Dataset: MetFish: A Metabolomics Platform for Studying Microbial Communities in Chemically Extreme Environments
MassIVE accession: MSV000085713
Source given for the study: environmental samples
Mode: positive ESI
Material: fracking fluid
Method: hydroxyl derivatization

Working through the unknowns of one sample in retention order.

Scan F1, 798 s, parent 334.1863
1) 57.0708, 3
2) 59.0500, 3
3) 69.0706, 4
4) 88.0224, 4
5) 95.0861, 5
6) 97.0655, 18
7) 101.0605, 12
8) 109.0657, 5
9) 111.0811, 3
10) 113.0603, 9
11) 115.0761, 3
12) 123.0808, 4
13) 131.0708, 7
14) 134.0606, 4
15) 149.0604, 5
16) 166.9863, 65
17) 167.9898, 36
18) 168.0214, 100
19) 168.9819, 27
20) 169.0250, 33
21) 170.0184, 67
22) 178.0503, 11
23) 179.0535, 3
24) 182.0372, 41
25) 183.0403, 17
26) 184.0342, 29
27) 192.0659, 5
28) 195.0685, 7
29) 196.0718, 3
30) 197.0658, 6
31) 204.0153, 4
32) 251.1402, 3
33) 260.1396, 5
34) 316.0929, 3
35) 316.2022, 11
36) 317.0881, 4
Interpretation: Best ion formula, uncertain: C15H28NO7+. This spectrum alone may not be enough to confirm it.

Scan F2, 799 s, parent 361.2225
1) 55.0552, 2
2) 57.0343, 8 [C3H5O+]
3) 57.0707, 2
4) 59.0500, 85 [C3H7O+]
5) 71.0499, 2
6) 73.0656, 2
7) 93.0705, 2
8) 95.0862, 10 [C7H11+]
9) 97.0655, 14 [C6H9O+]
10) 99.0447, 17 [C5H7O2+]
11) 99.0811, 7 [C6H11O+]
12) 101.0601, 6 [C5H9O2+]
13) 109.0654, 2
14) 109.1016, 2
15) 111.0809, 4
16) 113.0602, 11 [C6H9O2+]
17) 115.0756, 6 [C6H11O2+]
18) 117.0918, 16 [C6H13O2+]
19) 121.1018, 5 [C9H13+]
20) 123.0809, 19 [C8H11O+]
21) 125.0964, 2
22) 134.0604, 4
23) 137.0964, 2
24) 141.0915, 40 [C8H13O2+]
25) 148.0761, 3
26) 151.0759, 24 [C9H11O2+]
27) 169.0863, 79 [C9H13O3+ (C9H20O4 lost)]
28) 170.0895, 4
29) 181.1226, 5 [C11H17O2+ (C7H16O5 lost)]
30) 182.0369, 5
31) 184.0341, 2
32) 227.1284, 100 [C12H19O4+ (C6H14O3 lost)]
33) 228.1317, 6
34) 230.9607, 5
35) 272.9713, 4
36) 332.1965, 7
Interpretation: Best ion formula, uncertain: C18H33O7+. Estimated probability 0.53.

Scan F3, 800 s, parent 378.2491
1) 57.0344, 5 [C3H5O+]
2) 57.0707, 3
3) 59.0500, 64 [C3H7O+]
4) 69.0704, 1
5) 71.0498, 4 [C4H7O+]
6) 73.0656, 1
7) 95.0861, 4 [C7H11+]
8) 97.0655, 6 [C6H9O+]
9) 99.0446, 4 [C5H7O2+]
10) 99.0808, 1
11) 101.0600, 3
12) 111.0810, 2
13) 113.0600, 3
14) 115.0759, 3
15) 117.0916, 17 [C6H13O2+]
16) 123.0810, 6 [C8H11O+]
17) 131.0708, 1
18) 141.0914, 18 [C8H13O2+]
19) 148.0759, 5
20) 151.0757, 11 [C9H11O2+]
21) 166.0861, 1
22) 167.9938, 2
23) 169.0864, 54 [C9H13O3+]
24) 170.0902, 1
25) 175.1330, 1
26) 181.1224, 1
27) 227.1284, 100
28) 228.1318, 5
29) 276.1350, 1
30) 332.1964, 1
31) 360.1925, 13
Interpretation: Likely formula C18H32O7 ([M+NH4]+, ion C18H36NO7+). Estimated probability 0.75.

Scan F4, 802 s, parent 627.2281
1) 134.0605, 26 [C8H8NO+]
2) 146.0602, 3
3) 148.0761, 100 [C9H10NO+]
4) 149.0791, 3
5) 159.0921, 9 [C10H11N2+]
6) 160.0761, 9 [C10H10NO+]
7) 161.0842, 5
8) 162.0918, 88 [C10H12NO+]
9) 163.0954, 3
10) 164.0169, 10 [C8H6NOS+]
11) 164.0711, 33 [C9H10NO2+]
12) 178.0325, 69 [C9H8NOS+]
13) 178.0498, 14 [C7H6N4O2+•]
14) 178.0865, 24 [C10H12NO2+]
15) 179.0354, 3
16) 180.0482, 7 [C9H10NOS+]
17) 191.0645, 12 [C10H11N2S+]
18) 196.0429, 4
19) 279.1129, 8 [C9H19N4O4S+]
20) 295.1454, 3
21) 297.1258, 7
22) 311.0862, 9
23) 311.1396, 34 [C10H23N4O5S+]
24) 312.1425, 3
25) 325.0631, 1
26) 325.1008, 21 [C15H19NO5S+•]
27) 327.0800, 5
28) 329.0965, 10
29) 343.1120, 82
30) 344.1158, 6
31) 356.1436, 3
32) 360.1375, 2
33) 432.1758, 4
34) 458.1548, 4
35) 474.1504, 2
36) 476.1711, 5 [C31H26NO2S+ (C3H9N3O4 lost)]
Interpretation: Likely formula C34H34N4O6S ([M+H]+, ion C34H35N4O6S+). Class: Benzene and substituted derivatives. Estimated probability 0.82.

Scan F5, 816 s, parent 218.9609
1) 98.0194, 3
2) 116.9834, 3
3) 130.9989, 5 [C5H7S2+ (C2O2S lost)]
4) 132.9782, 1
5) 134.9395, 2
6) 143.0166, 5 [C6H7O2S+ (CS2 lost)]
7) 156.9783, 3
8) 158.9938, 100 [C6H7OS2+ (COS lost)]
9) 159.9970, 3
10) 174.9888, 3
11) 176.9503, 4 [C5H5OS3+ (C2H2O lost)]
12) 200.9503, 14 [C7H5OS3+ (H2O lost)]
13) 218.9610, 38 [precursor]
Interpretation: Best ion formula, uncertain: C7H7O2S3+. Estimated probability 0.67.
Possible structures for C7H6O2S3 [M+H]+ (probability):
CC(=O)c1sc(=S)sc1C(C)=O (in silico) (0.12)
other (0.88)

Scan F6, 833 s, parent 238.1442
1) 55.0553, 1
2) 73.0658, 1
3) 83.0501, 1
4) 89.0604, 3
5) 91.0317, 6
6) 101.0606, 1
7) 105.0343, 1
8) 121.1020, 2
9) 123.0810, 7 [C8H11O+ (C5H9NO2 lost)]
10) 134.0604, 2 [C8H8NO+ (C5H12O2 lost)]
11) 137.0965, 1
12) 148.0761, 16 [C9H10NO+ (C4H10O2 lost)]
13) 149.0801, 1
14) 151.0632, 6 [C8H9NO2+•]
15) 152.0710, 1
16) 163.0759, 1
17) 163.1121, 1
18) 165.0789, 1
19) 166.0868, 48 [C9H12NO2+ (C4H8O lost)]
20) 167.0906, 2
21) 174.9888, 8
22) 176.0526, 1
23) 179.1082, 2
24) 220.9222, 2
25) 223.1209, 4
26) 238.1444, 100 [precursor]
Interpretation: Likely formula C13H19NO3 ([M+H]+, ion C13H20NO3+). Estimated probability 0.78.

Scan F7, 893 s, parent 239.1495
1) 87.0448, 2
2) 89.0605, 100 [C4H9O2+ (*CCOCCO)]
3) 90.0639, 3
4) 92.0503, 2
5) 110.0605, 1
6) 133.0864, 34 [C6H13O3+ (*CCOCCOCCO)]
7) 151.0976, 3
8) 177.1128, 3
9) 195.1231, 3
10) 221.0714, 17
11) 222.0746, 2
12) 239.1476, 4 [precursor]
Interpretation: [M+H]+ of C10H22O6, probably pentaethylene glycol, OCCOCCOCCOCCOCCO. Estimated probability 0.88.
Possible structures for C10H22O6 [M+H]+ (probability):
pentaethylene glycol, OCCOCCOCCOCCOCCO (0.88)
other (0.12)

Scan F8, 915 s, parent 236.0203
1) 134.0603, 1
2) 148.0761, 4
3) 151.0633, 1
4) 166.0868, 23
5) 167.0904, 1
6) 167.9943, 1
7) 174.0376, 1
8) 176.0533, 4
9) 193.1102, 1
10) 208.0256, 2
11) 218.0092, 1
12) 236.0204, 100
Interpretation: The ion is C11H10NOS2+. This ion alone may not settle the call.

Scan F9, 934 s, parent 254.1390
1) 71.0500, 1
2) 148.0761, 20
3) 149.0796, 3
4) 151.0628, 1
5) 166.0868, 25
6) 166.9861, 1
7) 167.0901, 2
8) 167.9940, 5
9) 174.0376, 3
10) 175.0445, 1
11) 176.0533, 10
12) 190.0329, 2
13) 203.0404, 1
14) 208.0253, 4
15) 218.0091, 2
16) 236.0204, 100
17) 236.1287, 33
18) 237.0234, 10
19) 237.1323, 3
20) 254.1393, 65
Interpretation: Likely formula C13H19NO4 ([M+H]+, ion C13H20NO4+).

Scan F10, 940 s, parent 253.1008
1) 148.0762, 100 [C9H10NO+ (C3H7NOS lost)]
2) 149.0797, 5
3) 166.0868, 12 [C9H12NO2+ (C3H5NS lost)]
4) 166.9862, 1
5) 167.9943, 4
6) 174.0379, 2
7) 176.0535, 7 [C10H10NS+ (C2H7NO2 lost)]
8) 190.0324, 1
9) 193.1339, 1
10) 208.0257, 3
11) 236.0206, 46
12) 236.1289, 14
Interpretation: Best ion formula, uncertain: C12H17N2O2S+. This ion alone may not settle the call. Estimated probability 0.81.

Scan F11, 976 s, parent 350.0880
1) 122.0970, 4 [C8H12N+]
2) 148.0761, 2
3) 164.0529, 3
4) 164.1077, 3
5) 186.9886, 6 [C7H7O2S2+ (C10H13NO lost)]
6) 192.1026, 2
7) 213.1150, 2
8) 228.9996, 4
9) 261.0644, 3
10) 289.0597, 8
11) 292.0467, 100 [C14H14NO2S2+ (C3H6O lost)]
12) 293.0497, 11
13) 307.0706, 8
14) 350.0887, 21 [precursor]
Interpretation: Best ion formula, uncertain: C17H20NO3S2+. Estimated probability 0.53.

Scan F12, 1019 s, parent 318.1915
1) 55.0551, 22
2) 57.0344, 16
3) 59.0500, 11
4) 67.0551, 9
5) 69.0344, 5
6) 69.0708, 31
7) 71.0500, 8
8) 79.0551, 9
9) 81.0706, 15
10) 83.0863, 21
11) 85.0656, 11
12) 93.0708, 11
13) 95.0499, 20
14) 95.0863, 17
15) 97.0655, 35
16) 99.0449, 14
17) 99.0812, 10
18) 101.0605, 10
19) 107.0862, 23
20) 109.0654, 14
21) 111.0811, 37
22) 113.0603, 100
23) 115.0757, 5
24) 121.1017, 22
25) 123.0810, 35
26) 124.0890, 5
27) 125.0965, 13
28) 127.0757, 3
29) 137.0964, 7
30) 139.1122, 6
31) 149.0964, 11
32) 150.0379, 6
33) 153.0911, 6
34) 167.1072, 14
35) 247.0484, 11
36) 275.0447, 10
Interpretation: Ranked ion formulas (unconfirmed): C15H28NO6+ 0.84. Assuming C15H28NO6+: peaks explained: 167.1072 C10H15O2+, 153.0911 C9H13O2+, 149.0964 C10H13O+, 139.1122 C9H15O+, 137.0964 C9H13O+, 125.0965 C8H13O+, 123.0810 C8H11O+, 121.1017 C9H13+, 115.0757 C6H11O2+, 113.0603 C6H9O2+, 111.0811 C7H11O+, 109.0654 C7H9O+, 107.0862 C8H11+, 101.0605 C5H9O2+, 99.0812 C6H11O+, 99.0449 C5H7O2+, 97.0655 C6H9O+, 95.0863 C7H11+, 95.0499 C6H7O+, 93.0708 C7H9+, 85.0656 C5H9O+, 83.0863 C6H11+, 81.0706 C6H9+, 79.0551 C6H7+, 71.0500 C4H7O+, 69.0708 C5H9+, 69.0344 C4H5O+, 67.0551 C5H7+, 59.0500 C3H7O+, 57.0344 C3H5O+, 55.0551 C4H7+. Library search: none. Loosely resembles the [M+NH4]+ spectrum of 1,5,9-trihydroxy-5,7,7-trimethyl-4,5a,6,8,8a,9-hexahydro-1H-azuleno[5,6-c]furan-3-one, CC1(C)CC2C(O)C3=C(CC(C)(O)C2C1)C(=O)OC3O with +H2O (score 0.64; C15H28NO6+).

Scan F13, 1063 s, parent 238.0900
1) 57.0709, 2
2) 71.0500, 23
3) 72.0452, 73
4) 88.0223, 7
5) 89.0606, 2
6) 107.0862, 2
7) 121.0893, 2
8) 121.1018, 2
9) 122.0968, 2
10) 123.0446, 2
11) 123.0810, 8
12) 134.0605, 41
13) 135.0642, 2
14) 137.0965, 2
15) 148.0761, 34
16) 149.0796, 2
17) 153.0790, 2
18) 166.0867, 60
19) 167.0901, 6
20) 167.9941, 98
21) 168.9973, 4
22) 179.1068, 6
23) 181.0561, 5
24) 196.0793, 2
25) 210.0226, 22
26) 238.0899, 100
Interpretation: Small ions: 123.0810 C8H11O+, 72.0452 C3H6NO+, 71.0500 C4H7O+. No formula scored well. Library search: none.

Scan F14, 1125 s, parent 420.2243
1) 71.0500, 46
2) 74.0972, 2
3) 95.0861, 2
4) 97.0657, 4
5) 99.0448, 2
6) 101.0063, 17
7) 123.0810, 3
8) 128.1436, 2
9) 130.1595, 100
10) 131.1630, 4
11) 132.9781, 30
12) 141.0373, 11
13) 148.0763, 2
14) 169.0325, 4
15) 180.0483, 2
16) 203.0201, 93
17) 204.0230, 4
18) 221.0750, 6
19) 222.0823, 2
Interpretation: Small ions: 130.1595 C8H20N+, 71.0500 C4H7O+. Ranked ion formulas (unconfirmed): C20H38NO4S2+ 0.15. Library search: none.

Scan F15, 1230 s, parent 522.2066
1) 118.0659, 5 [C8H8N+]
2) 134.0606, 3
3) 148.0761, 22 [C9H10NO+]
4) 151.0457, 3
5) 162.0918, 15 [C10H12NO+]
6) 164.0169, 17 [C8H6NOS+]
7) 164.0709, 5 [C9H10NO2+]
8) 178.0329, 100 [C9H8NOS+]
9) 178.0503, 15 [C9H8NO3+]
10) 178.0857, 5
11) 179.0363, 6
12) 191.0644, 21 [C10H11N2S+]
13) 192.1026, 3
14) 196.0431, 6 [C9H10NO2S+]
15) 208.0432, 6 [C10H10NO2S+]
16) 209.0511, 52 [C10H11NO2S+•]
17) 210.0543, 2
18) 224.0746, 57 [C11H14NO2S+]
19) 225.0767, 3
20) 297.1242, 9 [C17H17N2O3+]
21) 311.0858, 13 [C17H15N2O2S+]
22) 311.1398, 5 [C18H19N2O3+]
23) 312.0881, 2
24) 314.0738, 2
25) 325.1014, 4 [C18H17N2O2S+ (C10H15NO3 lost)]
26) 329.0963, 14 [C17H17N2O3S+ (C11H15NO2 lost)]
27) 343.1119, 13 [C18H19N2O3S+ (C10H13NO2 lost)]
28) 344.1137, 2
29) 476.1645, 2
Interpretation: Best ion formula, uncertain: C28H32N3O5S+. Estimated probability 0.75.
